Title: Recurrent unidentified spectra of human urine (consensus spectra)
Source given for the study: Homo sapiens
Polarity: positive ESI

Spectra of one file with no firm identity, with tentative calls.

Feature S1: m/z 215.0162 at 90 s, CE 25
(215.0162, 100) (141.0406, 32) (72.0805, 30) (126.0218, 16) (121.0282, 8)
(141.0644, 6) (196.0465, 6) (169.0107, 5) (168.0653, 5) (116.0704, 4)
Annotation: Precursor loses CH2O2 to 169.0107.

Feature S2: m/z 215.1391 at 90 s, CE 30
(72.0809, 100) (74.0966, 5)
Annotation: Ion formula probably C10H19N2O3+. Confidence 0.64.
Assigned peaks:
- m/z 74.0966 C4H12N+
- m/z 72.0809 C4H10N+

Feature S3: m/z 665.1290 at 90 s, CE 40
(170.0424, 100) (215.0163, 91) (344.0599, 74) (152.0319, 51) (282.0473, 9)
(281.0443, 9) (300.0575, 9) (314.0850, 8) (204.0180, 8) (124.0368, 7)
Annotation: Ion formula probably C22H30N2NaO20+. This scan alone may not settle the call. Confidence 0.71.
Assigned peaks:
- m/z 344.0599 C11H15NNaO10+
- m/z 314.0850 C11H17NNaO8+
- m/z 300.0575 C8H14NO11+
- m/z 281.0443 C16H9O5+
- m/z 215.0163 C6H8NaO7+
- m/z 170.0424 C5H9NNaO4+
- m/z 152.0319 C5H7NNaO3+
- m/z 124.0368 C4H7NNaO2+

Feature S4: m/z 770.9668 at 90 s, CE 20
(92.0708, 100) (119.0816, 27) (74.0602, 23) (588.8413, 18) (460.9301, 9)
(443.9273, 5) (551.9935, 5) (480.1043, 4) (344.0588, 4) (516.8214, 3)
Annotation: Low-mass fragments fit 119.0816 C4H11N2O2+, 92.0708 C3H10NO2+, 74.0602 C3H8NO+.

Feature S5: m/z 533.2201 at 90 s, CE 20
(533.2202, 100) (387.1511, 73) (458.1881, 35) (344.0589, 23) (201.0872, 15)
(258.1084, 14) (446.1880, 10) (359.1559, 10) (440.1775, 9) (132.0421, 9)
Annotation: Precursor loses C2H5NO2 to 458.1881.

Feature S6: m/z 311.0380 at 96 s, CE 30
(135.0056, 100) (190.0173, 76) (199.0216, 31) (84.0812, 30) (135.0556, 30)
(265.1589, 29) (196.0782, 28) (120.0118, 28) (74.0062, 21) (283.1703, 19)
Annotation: Ion C9H15N2O6S2+, likely [M+H]+ of C9H14N2O6S2; structure open. Likely class: Carboxylic acids and derivatives. This scan alone may not settle the call. Confidence 0.84.
Assigned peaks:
- m/z 199.0216 C4H11N2O3S2+
- m/z 190.0173 C6H8NO4S+
- m/z 135.0556 C7H7N2O+
- m/z 135.0056 C3H7N2S2+
- m/z 120.0118 C3H6NO2S+
- m/z 84.0812 C5H10N+
- m/z 74.0062 C2H4NS+

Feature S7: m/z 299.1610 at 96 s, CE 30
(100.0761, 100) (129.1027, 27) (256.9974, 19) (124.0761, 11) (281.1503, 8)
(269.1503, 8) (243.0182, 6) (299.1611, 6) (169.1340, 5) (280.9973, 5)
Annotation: Ion formula probably C14H23N2O5+. Confidence 0.80.
Assigned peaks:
- m/z 299.1611 C14H23N2O5+ precursor
- m/z 281.1503 C14H21N2O4+ (loss of H2O)
- m/z 269.1503 C13H21N2O4+ (loss of CH2O)
- m/z 169.1340 C9H17N2O+
- m/z 129.1027 C6H13N2O+
- m/z 124.0761 C7H10NO+
- m/z 100.0761 C5H10NO+

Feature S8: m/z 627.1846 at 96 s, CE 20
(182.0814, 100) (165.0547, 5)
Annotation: Unassigned.

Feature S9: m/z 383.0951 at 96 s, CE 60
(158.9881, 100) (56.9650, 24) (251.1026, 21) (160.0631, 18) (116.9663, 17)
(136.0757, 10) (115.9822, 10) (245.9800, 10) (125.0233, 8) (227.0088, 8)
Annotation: Ion formula C15H20NaO10+; adduct and structure open. This ion alone may not settle the call. Some main peaks are unassigned, so the spectrum may be mixed.

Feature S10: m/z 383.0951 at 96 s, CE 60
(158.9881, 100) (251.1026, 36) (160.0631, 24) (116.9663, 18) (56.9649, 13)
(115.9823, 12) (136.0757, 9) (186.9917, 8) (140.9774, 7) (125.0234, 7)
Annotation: Ion formula C15H20NaO10+; adduct and structure open. This ion alone may not settle the call. Some main peaks are unassigned, so the spectrum may be mixed.

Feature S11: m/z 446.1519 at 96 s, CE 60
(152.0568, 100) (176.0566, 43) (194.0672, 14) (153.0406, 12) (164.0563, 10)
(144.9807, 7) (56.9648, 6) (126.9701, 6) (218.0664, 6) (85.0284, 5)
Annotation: Low-mass fragments fit 85.0284 C4H5O2+. Formula candidates: C16H32NO9S2+ (72% of fragment height).

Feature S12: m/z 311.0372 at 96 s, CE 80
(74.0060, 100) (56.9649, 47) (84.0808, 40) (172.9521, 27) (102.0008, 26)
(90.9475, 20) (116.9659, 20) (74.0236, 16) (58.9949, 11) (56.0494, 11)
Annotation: Ion C9H15N2O6S2+, likely [M+H]+ of C9H14N2O6S2; structure open. Likely class: Carboxylic acids and derivatives. This scan alone may not settle the call. Confidence 0.85.
Assigned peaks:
- m/z 102.0008 C3H4NOS+
- m/z 84.0808 C5H10N+
- m/z 74.0236 C2H4NO2+
- m/z 74.0060 C2H4NS+
- m/z 58.9949 C2H3S+
- m/z 56.0494 C3H6N+

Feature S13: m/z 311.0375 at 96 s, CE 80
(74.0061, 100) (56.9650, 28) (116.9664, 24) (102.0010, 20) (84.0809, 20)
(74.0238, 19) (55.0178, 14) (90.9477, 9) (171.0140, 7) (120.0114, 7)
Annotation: Ion C9H15N2O6S2+, likely [M+H]+ of C9H14N2O6S2; structure open. Likely class: Carboxylic acids and derivatives. This scan alone may not settle the call. Confidence 0.85.
Assigned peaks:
- m/z 171.0140 C4H11O3S2+
- m/z 120.0114 C3H6NO2S+
- m/z 102.0010 C3H4NOS+
- m/z 84.0809 C5H10N+
- m/z 74.0238 C2H4NO2+
- m/z 74.0061 C2H4NS+
- m/z 55.0178 C3H3O+

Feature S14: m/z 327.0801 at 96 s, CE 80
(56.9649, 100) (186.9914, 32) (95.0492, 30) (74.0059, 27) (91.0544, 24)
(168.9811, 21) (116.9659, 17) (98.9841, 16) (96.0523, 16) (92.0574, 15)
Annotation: Ion formula C11H16N2NaO8+; adduct and structure open. This scan alone may not settle the call.

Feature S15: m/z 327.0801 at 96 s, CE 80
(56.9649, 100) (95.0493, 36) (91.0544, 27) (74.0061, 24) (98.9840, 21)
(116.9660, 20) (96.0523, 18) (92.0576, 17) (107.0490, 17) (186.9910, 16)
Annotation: Ion formula C11H16N2NaO8+; adduct and structure open. This scan alone may not settle the call.

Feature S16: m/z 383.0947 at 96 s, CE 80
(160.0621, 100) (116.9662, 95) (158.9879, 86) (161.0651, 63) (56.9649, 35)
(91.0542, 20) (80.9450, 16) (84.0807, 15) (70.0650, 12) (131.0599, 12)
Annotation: Low-mass fragments fit 160.0621 C7H6N5+, 91.0542 C7H7+, 84.0807 C5H10N+, 70.0650 C4H8N+.

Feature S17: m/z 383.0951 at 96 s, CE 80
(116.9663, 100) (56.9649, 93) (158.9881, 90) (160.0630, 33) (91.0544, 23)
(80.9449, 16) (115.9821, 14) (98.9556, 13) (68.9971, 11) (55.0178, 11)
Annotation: Ion formula C15H20NaO10+; adduct and structure open. This ion alone may not settle the call. Some main peaks are unassigned, so the spectrum may be mixed.

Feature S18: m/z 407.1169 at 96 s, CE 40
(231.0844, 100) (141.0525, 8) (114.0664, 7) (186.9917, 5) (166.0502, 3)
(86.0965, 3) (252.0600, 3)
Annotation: Ion C14H24NaO12+, likely [M+Na]+ of C14H24O12; structure open. Confidence 0.82.
Assigned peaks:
- m/z 231.0844 C8H16NaO6+
- m/z 141.0525 C5H10NaO3+

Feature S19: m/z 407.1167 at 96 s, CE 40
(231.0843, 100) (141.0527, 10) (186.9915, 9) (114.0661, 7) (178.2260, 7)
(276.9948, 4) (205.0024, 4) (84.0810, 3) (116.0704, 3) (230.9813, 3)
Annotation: Ion C14H24NaO12+, likely [M+Na]+ of C14H24O12; structure open. Confidence 0.81.
Assigned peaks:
- m/z 231.0843 C8H16NaO6+
- m/z 141.0527 C5H10NaO3+

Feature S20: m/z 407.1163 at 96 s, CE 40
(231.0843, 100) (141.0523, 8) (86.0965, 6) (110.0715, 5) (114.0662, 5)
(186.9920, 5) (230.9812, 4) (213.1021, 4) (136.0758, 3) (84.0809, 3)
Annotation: Ion C14H24NaO12+, likely [M+Na]+ of C14H24O12; structure open. Confidence 0.81.
Assigned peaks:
- m/z 231.0843 C8H16NaO6+
- m/z 141.0523 C5H10NaO3+

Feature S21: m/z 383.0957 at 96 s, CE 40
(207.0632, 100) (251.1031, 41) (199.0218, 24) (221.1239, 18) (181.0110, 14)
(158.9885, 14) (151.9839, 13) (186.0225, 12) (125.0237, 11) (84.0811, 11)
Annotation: Precursor loses C6H8O6 to 207.0632. Low-mass fragments fit 125.0237 C6H5O3+, 84.0811 C5H10N+.

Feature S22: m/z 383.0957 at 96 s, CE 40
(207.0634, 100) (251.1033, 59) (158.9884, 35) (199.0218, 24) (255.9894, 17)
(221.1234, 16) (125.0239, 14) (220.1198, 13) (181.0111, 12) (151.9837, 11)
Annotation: Ion formula C15H20NaO10+; adduct and structure open. This ion alone may not settle the call. Some main peaks are unassigned, so the spectrum may be mixed.

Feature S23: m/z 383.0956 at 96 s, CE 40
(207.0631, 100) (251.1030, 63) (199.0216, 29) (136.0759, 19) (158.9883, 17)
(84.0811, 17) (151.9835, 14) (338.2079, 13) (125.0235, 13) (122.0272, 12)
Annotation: Precursor loses C6H8O6 to 207.0631. Low-mass fragments fit 136.0759 C8H10NO+, 125.0235 C6H5O3+, 84.0811 C5H10N+.

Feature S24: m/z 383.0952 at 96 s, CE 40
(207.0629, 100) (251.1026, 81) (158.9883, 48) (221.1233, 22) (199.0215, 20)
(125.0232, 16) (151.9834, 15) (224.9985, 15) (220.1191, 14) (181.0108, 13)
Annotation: Ion formula C15H20NaO10+; adduct and structure open. This ion alone may not settle the call. Some main peaks are unassigned, so the spectrum may be mixed.

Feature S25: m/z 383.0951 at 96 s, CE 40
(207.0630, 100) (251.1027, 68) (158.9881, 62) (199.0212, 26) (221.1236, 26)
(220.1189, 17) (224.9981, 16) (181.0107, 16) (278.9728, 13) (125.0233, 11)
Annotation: Ion formula C15H20NaO10+; adduct and structure open. This ion alone may not settle the call. Some main peaks are unassigned, so the spectrum may be mixed.

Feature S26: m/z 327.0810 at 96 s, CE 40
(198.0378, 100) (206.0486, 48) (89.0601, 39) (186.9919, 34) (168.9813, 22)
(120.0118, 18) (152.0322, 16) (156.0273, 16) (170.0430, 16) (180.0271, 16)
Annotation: [M+Na]+ of C11H16N2O8; a weak lead is spaglumic acid, CC(=O)NC(CC(=O)O)C(=O)NC(CCC(=O)O)C(=O)O or something close to it. Confidence 0.54.
Assigned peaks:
- m/z 198.0378 C6H9NNaO5+
- m/z 180.0271 C6H7NNaO4+
- m/z 170.0430 C5H9NNaO4+
- m/z 156.0273 C4H7NNaO4+
- m/z 152.0322 C5H7NNaO3+
- m/z 89.0601 C4H9O2+

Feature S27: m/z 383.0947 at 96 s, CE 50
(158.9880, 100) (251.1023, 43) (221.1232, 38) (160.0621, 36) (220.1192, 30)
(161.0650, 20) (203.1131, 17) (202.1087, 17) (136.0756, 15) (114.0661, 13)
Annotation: Ion formula C15H20NaO10+; adduct and structure open. This ion alone may not settle the call. Some main peaks are unassigned, so the spectrum may be mixed.

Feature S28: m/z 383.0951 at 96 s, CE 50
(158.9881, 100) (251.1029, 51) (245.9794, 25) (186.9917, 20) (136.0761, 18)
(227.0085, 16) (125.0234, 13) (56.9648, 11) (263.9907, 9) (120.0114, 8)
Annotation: Ion formula C15H20NaO10+; adduct and structure open. This ion alone may not settle the call. Some main peaks are unassigned, so the spectrum may be mixed.

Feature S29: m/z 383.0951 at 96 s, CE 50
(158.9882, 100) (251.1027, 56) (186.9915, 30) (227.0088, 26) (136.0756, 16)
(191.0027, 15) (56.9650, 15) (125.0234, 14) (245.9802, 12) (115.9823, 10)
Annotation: Ion formula C15H20NaO10+; adduct and structure open. This ion alone may not settle the call. Some main peaks are unassigned, so the spectrum may be mixed.

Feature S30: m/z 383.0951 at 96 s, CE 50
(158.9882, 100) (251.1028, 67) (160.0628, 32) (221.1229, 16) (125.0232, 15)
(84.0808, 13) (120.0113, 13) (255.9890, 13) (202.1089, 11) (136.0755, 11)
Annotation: Low-mass fragments fit 136.0755 C8H10NO+, 125.0232 C6H5O3+, 84.0808 C5H10N+.
